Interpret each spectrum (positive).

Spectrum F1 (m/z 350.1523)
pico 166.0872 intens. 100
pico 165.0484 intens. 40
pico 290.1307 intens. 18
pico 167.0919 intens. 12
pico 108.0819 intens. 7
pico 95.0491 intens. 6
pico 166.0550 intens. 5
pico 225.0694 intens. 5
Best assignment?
Losses from the precursor: C2H4O2 to 290.1307. By mass alone: 108.0819 C7H10N+. Retention 296 s.

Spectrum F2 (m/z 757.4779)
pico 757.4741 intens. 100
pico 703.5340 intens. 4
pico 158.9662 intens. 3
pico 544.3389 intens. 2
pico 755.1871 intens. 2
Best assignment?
Best ion formula, uncertain: C38H70NaO13+. Another ion of the same compound would help confirm this. Retention 696 s.

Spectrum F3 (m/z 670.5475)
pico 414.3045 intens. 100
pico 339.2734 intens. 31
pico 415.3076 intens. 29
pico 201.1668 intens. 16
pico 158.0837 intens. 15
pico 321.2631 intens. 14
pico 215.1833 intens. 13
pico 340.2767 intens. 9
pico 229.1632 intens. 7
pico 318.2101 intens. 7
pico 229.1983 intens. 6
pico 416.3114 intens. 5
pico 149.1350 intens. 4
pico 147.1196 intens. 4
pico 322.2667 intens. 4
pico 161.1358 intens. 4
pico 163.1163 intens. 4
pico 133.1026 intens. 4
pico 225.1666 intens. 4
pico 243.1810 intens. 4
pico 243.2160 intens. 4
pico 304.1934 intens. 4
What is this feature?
Best ion formula, uncertain: C42H72NO5+. This scan alone may not settle the call. Retention 600 s.

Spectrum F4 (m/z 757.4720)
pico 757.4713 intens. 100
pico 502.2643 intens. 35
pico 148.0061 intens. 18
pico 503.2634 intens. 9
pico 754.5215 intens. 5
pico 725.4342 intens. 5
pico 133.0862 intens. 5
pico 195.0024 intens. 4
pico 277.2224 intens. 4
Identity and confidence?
Best ion formula, uncertain: C38H70NaO13+. Another ion of the same compound would help confirm this. Retention 519 s.

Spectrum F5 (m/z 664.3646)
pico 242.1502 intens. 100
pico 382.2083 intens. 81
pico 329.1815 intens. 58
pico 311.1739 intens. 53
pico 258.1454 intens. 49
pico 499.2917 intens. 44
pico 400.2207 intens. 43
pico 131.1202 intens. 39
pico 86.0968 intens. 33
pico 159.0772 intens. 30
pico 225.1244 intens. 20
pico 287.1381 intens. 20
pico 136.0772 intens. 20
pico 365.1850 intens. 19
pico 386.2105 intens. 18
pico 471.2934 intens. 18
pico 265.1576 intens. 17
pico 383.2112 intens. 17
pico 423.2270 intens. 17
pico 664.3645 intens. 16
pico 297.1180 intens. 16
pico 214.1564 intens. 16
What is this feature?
By mass alone: 136.0772 C8H10NO+, 86.0968 C5H12N+. Commonly read as 136.0772 (tyrosine immonium), 86.0968 (leucine or isoleucine immonium), though other structures fit. Retention 199 s.

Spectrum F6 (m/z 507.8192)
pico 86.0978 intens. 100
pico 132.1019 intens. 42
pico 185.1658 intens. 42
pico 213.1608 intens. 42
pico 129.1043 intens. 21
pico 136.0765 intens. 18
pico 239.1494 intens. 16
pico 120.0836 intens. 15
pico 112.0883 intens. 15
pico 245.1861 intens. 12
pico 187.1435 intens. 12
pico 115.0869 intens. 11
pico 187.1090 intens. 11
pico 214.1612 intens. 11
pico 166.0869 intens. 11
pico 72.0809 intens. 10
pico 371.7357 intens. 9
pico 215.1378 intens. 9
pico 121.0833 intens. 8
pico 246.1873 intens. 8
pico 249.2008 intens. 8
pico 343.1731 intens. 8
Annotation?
By mass alone: 129.1043 C6H13N2O+, 115.0869 C5H11N2O+, 86.0978 C5H12N+, 72.0809 C4H10N+. Commonly read as 86.0978 (leucine or isoleucine immonium), though other structures fit. Retention 202 s.

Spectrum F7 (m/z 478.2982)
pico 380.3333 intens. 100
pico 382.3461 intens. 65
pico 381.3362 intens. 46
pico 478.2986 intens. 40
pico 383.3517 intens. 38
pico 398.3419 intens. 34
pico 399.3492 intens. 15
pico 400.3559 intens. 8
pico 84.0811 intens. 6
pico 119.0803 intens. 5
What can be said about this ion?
Best ion formula, uncertain: C27H44NO4S+. Retention 271 s.

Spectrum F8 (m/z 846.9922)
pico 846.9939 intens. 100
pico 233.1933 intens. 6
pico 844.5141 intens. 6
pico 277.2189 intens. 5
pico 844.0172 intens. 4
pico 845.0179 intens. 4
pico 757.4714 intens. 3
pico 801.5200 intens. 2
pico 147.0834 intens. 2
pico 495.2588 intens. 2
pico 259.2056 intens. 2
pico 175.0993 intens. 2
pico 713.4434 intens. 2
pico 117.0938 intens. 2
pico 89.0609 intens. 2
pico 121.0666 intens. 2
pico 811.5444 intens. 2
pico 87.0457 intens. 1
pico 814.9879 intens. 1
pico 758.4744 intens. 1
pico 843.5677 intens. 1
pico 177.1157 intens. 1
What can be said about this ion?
By mass alone: 121.0666 C8H9O+, 89.0609 C4H9O2+, 87.0457 C4H7O2+. Commonly read as 89.0609 (polyethylene glycol unit), though other structures fit. Retention 525 s.

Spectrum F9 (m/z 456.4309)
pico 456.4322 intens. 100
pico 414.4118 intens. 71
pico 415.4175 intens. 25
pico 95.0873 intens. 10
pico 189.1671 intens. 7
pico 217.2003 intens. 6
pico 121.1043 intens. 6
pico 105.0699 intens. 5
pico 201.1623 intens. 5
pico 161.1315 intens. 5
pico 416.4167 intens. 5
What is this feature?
Ranked ion formulas (unconfirmed): C30H54N3+ 0.50. By mass alone: 95.0873 C7H11+. Retention 504 s.

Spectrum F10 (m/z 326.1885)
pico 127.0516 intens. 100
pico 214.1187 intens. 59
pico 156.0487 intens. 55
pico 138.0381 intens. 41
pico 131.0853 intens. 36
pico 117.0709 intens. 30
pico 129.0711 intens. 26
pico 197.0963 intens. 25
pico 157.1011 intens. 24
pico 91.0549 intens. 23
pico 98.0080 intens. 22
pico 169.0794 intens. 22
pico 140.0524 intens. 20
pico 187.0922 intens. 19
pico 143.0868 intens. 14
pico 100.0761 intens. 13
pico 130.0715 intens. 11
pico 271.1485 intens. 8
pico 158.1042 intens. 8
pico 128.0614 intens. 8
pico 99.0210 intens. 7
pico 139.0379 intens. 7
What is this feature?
By mass alone: 143.0868 C11H11+, 129.0711 C10H9+, 117.0709 C9H9+, 91.0549 C7H7+. Commonly read as 91.0549 (benzyl or tropylium), though other structures fit. Retention 225 s.

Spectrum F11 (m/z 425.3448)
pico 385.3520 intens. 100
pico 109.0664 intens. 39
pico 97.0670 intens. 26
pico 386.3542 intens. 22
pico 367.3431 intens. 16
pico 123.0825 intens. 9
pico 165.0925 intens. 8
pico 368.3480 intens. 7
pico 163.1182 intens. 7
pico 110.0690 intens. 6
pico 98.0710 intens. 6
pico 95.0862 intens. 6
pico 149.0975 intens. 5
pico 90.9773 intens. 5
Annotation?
Ranked ion formulas (unconfirmed): C29H45O2+ 0.27. By mass alone: 123.0825 C8H11O+, 109.0664 C7H9O+, 95.0862 C7H11+. Retention 606 s.

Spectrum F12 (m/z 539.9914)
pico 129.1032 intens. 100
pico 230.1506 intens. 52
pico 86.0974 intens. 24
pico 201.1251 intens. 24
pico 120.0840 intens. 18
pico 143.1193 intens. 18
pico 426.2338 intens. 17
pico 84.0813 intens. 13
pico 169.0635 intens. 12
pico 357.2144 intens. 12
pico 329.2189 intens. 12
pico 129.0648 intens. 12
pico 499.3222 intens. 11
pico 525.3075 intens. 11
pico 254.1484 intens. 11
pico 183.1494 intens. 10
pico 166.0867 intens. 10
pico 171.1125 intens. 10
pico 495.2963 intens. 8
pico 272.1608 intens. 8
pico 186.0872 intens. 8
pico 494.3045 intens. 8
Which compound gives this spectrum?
By mass alone: 86.0974 C5H12N+, 84.0813 C5H10N+. Commonly read as 86.0974 (leucine or isoleucine immonium), though other structures fit. Retention 270 s.

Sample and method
Organism or sample type: Homo sapiens
Mass spectrometer: maXis
Preparation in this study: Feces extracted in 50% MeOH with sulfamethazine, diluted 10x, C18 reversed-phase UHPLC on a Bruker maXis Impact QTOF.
This injection: clinical group: HIV infection with opioid and methamphetamine addiction; treatment: with buffer; material: feces; extract: 50% methanol; method: C18 RP-UHPLC, Bruker maXis Impact
Study: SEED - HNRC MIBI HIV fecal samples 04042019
Tags: CMI, SEED, HIV, fecal, Human
Repository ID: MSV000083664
